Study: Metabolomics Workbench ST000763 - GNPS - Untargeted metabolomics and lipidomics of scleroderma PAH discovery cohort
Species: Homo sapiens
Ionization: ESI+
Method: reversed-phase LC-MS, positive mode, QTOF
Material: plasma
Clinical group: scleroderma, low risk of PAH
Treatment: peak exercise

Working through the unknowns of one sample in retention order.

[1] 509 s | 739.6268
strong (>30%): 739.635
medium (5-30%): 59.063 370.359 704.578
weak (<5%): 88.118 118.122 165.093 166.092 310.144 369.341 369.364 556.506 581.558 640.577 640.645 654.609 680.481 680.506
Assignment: By mass alone: 118.122 C6H16NO+. No formula scored well. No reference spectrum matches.

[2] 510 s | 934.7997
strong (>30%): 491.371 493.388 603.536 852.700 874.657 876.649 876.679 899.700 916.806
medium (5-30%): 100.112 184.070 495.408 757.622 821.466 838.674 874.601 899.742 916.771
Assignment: By mass alone: 100.112 C6H14N+. No formula scored well. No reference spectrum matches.

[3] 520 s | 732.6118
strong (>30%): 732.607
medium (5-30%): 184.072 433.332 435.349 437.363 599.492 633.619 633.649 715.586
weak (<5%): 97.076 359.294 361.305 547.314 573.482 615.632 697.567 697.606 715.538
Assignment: Mass differences fit NH3 to 715.586. By mass alone: 97.076 C5H9N2+. No formula scored well. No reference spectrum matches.

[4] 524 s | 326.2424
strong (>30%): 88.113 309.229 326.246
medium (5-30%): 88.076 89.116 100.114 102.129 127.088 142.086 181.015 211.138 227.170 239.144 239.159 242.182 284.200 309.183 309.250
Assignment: By mass alone: 88.113 C5H14N+, 88.076 C4H10NO+. No formula scored well. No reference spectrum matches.

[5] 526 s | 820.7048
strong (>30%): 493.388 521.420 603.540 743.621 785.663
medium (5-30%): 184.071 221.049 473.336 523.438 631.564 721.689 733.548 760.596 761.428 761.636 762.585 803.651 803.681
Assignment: Mass differences fit NH3 to 803.681, C3H9N to 761.636. No formula scored well. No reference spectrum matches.

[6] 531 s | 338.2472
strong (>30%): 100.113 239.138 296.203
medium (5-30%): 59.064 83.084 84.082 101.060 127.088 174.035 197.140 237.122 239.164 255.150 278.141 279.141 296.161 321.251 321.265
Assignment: By mass alone: 101.060 C5H9O2+, 100.113 C6H14N+, 84.082 C5H10N+. No formula scored well. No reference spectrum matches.

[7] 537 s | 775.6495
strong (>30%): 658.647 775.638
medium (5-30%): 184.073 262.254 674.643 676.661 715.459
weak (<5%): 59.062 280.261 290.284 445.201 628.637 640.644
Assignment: Best ion formula, uncertain: C47H87N2O6+. This ion alone may not settle the call. Estimated probability 0.65.
Peaks:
  676.661 C44H86NO3+ loss of C3HNO3
  674.643 C44H84NO3+
  658.647 C44H84NO2+
  262.254 C18H32N+
  184.073 C9H12O4+•

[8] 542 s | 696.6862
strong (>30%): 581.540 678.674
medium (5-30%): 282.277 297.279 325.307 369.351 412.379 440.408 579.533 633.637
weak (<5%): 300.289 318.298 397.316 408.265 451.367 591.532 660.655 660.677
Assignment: The ion is C44H90NO4+.

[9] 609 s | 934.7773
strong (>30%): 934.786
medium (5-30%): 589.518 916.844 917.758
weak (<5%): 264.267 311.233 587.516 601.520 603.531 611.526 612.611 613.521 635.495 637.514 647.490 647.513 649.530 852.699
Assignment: The ion is C60H104NO6+. Estimated probability 0.99.
Peaks:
  934.786 precursor
  917.758 C60H101O6+ loss of NH3
  852.699 C58H92O4+•
  647.490 C42H65NO4+•
  613.521 C40H69O4+
  612.611 C42H78NO+
  611.526 C37H71O6+
  601.520 C39H69O4+
  589.518 C38H69O4+
  587.516 C42H67O+
  264.267 C18H34N+

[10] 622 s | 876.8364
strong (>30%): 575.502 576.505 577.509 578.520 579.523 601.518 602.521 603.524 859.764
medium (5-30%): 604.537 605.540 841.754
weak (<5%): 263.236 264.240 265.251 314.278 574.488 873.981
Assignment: Best ion formula, uncertain: C56H110NO5+. This ion alone may not settle the call.

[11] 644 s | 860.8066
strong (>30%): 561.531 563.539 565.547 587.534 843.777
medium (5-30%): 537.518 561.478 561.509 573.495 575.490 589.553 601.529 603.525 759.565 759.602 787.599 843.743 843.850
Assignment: The ion is C55H106NO5+. A better scan would help confirm this.

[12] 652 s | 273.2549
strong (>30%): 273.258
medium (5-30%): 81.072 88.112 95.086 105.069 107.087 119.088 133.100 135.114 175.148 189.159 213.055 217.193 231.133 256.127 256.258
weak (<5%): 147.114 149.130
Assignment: Mass differences fit C4H8 to 217.193. By mass alone: 95.086 C7H11+, 88.112 C5H14N+. No formula scored well. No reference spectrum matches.

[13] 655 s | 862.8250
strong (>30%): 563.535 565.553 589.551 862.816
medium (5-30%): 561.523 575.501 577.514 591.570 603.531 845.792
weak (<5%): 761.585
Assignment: Best ion formula, uncertain: C55H108NO5+. A better scan would help confirm this.

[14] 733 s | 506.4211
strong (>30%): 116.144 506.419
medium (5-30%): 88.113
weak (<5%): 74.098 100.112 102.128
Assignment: Candidate ion formulas, none certain: C31H56NO4+ (92% of fragment height). The first would be C31H55NO4 as [M+H]+. If C31H56NO4+: main product ions: 116.144 C7H18N+, 88.113 C5H14N+. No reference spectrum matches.

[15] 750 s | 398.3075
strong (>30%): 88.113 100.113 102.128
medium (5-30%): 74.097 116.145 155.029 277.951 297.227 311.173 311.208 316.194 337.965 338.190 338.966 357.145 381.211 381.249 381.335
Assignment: By mass alone: 102.128 C6H16N+, 100.113 C6H14N+, 88.113 C5H14N+, 74.097 C4H12N+. Candidate ion formulas, none certain: C23H44NO2S+ (31% of fragment height). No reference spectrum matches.

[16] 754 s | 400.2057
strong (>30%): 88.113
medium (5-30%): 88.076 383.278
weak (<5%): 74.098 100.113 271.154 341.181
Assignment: By mass alone: 88.113 C5H14N+, 88.076 C4H10NO+. No formula scored well. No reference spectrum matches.

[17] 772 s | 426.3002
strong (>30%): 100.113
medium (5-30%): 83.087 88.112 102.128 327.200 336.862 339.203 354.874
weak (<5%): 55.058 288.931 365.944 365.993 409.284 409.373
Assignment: By mass alone: 102.128 C6H16N+, 88.112 C5H14N+. No formula scored well. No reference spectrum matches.

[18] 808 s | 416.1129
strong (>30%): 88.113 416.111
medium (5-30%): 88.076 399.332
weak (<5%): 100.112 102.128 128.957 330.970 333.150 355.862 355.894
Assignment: By mass alone: 88.113 C5H14N+, 88.076 C4H10NO+. Candidate ion formulas, none certain: C24H18NO6+ (49% of fragment height). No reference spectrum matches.

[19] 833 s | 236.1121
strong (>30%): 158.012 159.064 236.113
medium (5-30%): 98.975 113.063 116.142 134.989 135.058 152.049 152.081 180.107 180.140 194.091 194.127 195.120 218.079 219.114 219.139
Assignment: Best ion formula, uncertain: C9H18NO6+. The call may need more than this one scan.

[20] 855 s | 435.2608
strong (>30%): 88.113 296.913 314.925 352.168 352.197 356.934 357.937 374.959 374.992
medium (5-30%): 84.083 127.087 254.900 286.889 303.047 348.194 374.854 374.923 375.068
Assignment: By mass alone: 127.087 C6H11N2O+. No formula scored well. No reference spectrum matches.

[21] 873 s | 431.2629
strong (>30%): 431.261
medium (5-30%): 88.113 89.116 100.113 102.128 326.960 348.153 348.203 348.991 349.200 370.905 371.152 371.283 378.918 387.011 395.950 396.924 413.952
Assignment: By mass alone: 102.128 C6H16N+, 100.113 C6H14N+, 88.113 C5H14N+. No formula scored well. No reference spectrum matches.

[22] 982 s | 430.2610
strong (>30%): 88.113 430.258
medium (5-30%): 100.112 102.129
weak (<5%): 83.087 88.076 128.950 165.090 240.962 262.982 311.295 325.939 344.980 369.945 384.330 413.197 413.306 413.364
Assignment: By mass alone: 102.129 C6H16N+, 100.112 C6H14N+, 88.113 C5H14N+, 88.076 C4H10NO+. Candidate ion formulas, none certain: C22H40NO5S+ (47% of fragment height). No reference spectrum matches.

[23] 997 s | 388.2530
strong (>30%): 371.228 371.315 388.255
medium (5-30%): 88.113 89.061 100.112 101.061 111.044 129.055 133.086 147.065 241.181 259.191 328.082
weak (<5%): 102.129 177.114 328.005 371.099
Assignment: Best ion formula, uncertain: C16H38NO9+. Estimated probability 0.73.
Peaks:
  388.255 precursor
  371.228 C16H35O9+ loss of NH3
  259.191 C14H27O4+
  241.181 C14H25O3+
  147.065 C6H11O4+
  133.086 C6H13O3+
  129.055 C6H9O3+
  111.044 C6H7O2+
  101.061 C5H9O2+

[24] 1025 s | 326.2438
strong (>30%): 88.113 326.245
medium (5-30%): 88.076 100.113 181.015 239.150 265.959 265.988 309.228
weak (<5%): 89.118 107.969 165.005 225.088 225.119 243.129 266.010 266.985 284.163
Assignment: By mass alone: 100.113 C6H14N+, 88.076 C4H10NO+. No formula scored well. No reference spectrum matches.

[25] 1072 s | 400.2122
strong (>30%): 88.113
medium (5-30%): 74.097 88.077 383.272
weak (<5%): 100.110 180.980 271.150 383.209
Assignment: Candidate ion formulas, none certain: C23H30NO5+ (61% of fragment height). The first would be C23H29NO5 as [M+H]+. If C23H30NO5+: assigned ions: 88.113 C5H14N+, 88.077 C4H10NO+, 74.097 C4H12N+. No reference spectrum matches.

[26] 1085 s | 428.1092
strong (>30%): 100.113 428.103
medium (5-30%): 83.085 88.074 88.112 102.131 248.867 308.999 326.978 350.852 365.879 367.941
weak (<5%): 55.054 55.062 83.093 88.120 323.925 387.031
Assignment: By mass alone: 88.112 C5H14N+, 83.085 C6H11+. No formula scored well. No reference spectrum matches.
